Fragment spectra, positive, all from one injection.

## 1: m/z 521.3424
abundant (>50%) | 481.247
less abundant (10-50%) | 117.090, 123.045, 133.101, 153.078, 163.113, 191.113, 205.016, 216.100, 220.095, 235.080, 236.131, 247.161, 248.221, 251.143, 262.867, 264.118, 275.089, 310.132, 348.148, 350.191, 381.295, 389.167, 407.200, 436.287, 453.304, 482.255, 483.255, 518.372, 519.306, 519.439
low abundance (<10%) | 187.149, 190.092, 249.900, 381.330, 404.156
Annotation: By mass alone: 133.101 C10H13+, 123.045 C7H7O2+. tR 550 s.

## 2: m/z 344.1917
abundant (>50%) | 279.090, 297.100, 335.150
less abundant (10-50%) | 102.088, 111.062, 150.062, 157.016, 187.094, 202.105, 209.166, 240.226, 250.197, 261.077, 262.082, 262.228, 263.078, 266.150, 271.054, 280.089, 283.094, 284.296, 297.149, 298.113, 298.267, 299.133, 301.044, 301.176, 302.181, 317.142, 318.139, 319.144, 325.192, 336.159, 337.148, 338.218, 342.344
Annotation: Neutral losses: C2H2O to 302.181, C2H7N to 299.133. tR 392 s.

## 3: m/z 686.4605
abundant (>50%) | 279.121 [C15H19O5+], 445.185 [C24H29O8+]
less abundant (10-50%) | 219.174 [C15H23O+], 335.185 [C19H27O5+], 446.188, 501.251
low abundance (<10%) | 64.074, 107.048 [C7H7O+], 115.075 [C6H11O2+], 117.062, 133.092, 134.887, 149.061, 175.132 [C9H19O3+], 185.115, 186.120, 205.124, 217.086 [C13H13O3+], 261.119, 267.889, 275.095, 280.130, 297.134 [C15H21O6+], 336.190, 377.214 [C18H33O8+], 391.246 [C23H35O5+], 408.284, 415.181, 447.192, 447.293 [C23H43O8+], 465.301 [C30H41O4+], 502.241 [C27H36NO8+], 557.311 [C32H45O8+], 563.378, 602.393, 683.444
Annotation: Ion C40H64NO8+, likely [M+NH4]+ of C40H60O8; structure open. tR 558 s.
Chance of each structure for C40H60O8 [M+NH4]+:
15% CC(C)(C)c1cc(CCC(=O)OCC2(COC(=O)CCc3cc(C(C)(C)C)c(O)c(C(C)(C)C)c3)COCOC2)cc(C(C)(C)C)c1O (in silico)
11% CC(COC=O)(COC(=O)CCc1cc(C(C)(C)C)c(O)c(C(C)(C)C)c1)COC(=O)CCc1cc(C(C)(C)C)c(O)c(C(C)(C)C)c1
74% none of these

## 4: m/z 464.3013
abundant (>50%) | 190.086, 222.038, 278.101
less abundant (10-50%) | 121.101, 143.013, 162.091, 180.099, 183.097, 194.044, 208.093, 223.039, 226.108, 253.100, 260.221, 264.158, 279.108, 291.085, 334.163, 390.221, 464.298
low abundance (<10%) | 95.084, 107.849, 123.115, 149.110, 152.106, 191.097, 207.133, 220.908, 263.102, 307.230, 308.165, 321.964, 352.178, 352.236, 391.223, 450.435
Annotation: Formula candidates: C26H42NO6+ (score 0.47, explains 85%). By mass alone: 121.101 C9H13+. tR 583 s.

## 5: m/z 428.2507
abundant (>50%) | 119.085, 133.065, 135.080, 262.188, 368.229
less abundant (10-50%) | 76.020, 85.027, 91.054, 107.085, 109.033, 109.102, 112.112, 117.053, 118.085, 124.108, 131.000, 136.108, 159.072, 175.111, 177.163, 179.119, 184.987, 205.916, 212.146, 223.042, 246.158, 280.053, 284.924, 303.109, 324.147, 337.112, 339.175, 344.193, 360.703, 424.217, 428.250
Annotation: Neutral losses: C2H4O2 to 368.229. By mass alone: 119.085 C9H11+, 118.085 C5H12NO2+, 117.053 C5H9O3+, 112.112 C7H14N+, 109.102 C8H13+, 107.085 C8H11+. tR 373 s.

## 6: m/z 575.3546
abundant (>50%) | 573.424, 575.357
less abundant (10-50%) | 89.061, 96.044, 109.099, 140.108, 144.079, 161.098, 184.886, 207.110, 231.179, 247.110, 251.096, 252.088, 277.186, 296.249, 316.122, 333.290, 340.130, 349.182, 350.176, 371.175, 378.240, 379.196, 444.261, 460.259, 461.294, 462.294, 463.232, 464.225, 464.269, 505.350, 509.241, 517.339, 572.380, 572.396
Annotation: By mass alone: 140.108 C8H14NO+, 89.061 C4H9O2+. tR 563 s.

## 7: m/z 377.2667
abundant (>50%) | 149.023 [C8H5O3+]
less abundant (10-50%) | 82.950, 97.097, 107.087 [C8H11+], 121.029 [C7H5O2+], 150.025, 193.019, 210.130, 284.026
low abundance (<10%) | 102.869, 109.102 [C8H13+], 122.059, 139.110, 148.116, 150.809, 151.078, 156.133, 160.092, 167.032, 172.086, 175.851, 182.049, 199.123, 204.060, 204.083, 217.147, 219.067, 243.164, 266.144, 269.101, 327.293
Annotation: Best ion formula, uncertain: C23H37O4+. Class: Benzene and substituted derivatives. tR 574 s.
Chance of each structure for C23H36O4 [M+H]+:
14% 2-O-decyl 1-O-pentyl benzene-1,2-dicarboxylate, CCCCCCCCCCOC(=O)c1ccccc1C(=O)OCCCCC
9% 2-pentadecoxycarbonylbenzoic acid, CCCCCCCCCCCCCCCOC(=O)c1ccccc1C(=O)O
9% 1-O-hexyl 2-O-nonyl benzene-1,2-dicarboxylate, CCCCCCCCCOC(=O)c1ccccc1C(=O)OCCCCCC
7% 1-O-heptyl 2-O-octan-4-yl benzene-1,2-dicarboxylate, CCCCCCCOC(=O)c1ccccc1C(=O)OC(CCC)CCCC
61% none of these

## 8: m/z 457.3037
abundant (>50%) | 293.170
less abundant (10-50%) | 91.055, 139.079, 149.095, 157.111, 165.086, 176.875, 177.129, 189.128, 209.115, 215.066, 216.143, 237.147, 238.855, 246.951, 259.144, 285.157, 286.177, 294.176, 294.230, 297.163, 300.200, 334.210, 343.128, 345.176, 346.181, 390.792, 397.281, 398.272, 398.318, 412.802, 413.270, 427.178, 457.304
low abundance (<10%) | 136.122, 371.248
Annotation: Neutral losses: C2H4O2 to 397.281. By mass alone: 91.055 C7H7+. tR 488 s.

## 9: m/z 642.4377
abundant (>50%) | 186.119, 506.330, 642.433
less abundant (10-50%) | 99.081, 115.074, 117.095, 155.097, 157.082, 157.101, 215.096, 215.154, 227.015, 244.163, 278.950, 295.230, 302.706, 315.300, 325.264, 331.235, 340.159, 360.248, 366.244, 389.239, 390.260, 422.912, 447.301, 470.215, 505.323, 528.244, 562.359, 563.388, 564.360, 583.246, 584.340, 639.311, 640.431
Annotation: By mass alone: 157.101 C12H13+, 99.081 C6H11O+. tR 522 s.

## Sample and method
Study organism: Homo sapiens
Instrument: maXis
Study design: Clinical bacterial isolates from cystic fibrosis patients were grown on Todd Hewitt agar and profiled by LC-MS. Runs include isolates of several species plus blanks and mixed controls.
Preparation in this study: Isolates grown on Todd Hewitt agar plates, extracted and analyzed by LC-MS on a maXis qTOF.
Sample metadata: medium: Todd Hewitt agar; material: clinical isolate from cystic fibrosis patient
Data set: CF Strains Todd Hewitt Agar
MassIVE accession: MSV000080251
